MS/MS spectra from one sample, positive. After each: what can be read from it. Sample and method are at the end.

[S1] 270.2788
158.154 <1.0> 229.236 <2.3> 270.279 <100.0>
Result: The ion is C17H36NO+. A better scan would help confirm this. Retention time: 5.8 min.

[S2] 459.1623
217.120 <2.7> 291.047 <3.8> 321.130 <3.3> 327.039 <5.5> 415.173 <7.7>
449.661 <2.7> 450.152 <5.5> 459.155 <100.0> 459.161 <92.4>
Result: Ion formula probably C22H28NaO9+. Estimated probability 0.51. Retention time: 3.3 min.

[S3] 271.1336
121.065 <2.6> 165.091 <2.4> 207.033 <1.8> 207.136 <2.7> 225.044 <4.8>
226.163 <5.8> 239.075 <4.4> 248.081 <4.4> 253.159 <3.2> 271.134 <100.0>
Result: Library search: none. No formula scored well. By mass alone: 121.065 C8H9O+. Retention time: 3.4 min.

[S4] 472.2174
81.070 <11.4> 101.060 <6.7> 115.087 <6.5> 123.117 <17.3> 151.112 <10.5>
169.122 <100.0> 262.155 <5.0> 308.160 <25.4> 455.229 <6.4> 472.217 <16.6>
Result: Ion C22H34NO10+, likely [M+NH4]+ of C22H30O10; structure open. Another ion of the same compound would help confirm this. Estimated probability 0.84. Retention time: 3.3 min.

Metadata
Organism or sample type: Methylobacter tundripaludum
MS platform: Q-Exactive
Study design: Non-targeted MS/MS screening of natural products from the methanotroph Methylobacter tundripaludum. Wild type, a knockout mutant and 15N-labelled cultures were analysed, along with chromatographic fractions for structure elucidation.
Preparation in this study: Q-Exactive LC-MS/MS with collision energy 15 or stepped; HPLC fractions of extract re-analysed.
Method: collision energy 15
Project: Methylobacter Natural Product Discovery
